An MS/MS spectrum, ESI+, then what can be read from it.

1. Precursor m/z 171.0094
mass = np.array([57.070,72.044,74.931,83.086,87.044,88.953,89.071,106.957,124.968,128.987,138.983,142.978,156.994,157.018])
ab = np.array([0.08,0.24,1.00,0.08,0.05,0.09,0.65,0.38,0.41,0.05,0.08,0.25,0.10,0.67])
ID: Reads as calcium adduct ion (CaC3H12O3Cl+). Retention time: 25.3 min.

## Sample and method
MS platform: Q Exactive HF
Preparation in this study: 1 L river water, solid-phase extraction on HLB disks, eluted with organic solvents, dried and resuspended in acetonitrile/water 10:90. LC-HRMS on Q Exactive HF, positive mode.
Setting: river, Luxembourg monitoring
Material: river surface water
Method: LC-HRMS Q Exactive HF, positive mode
Extract: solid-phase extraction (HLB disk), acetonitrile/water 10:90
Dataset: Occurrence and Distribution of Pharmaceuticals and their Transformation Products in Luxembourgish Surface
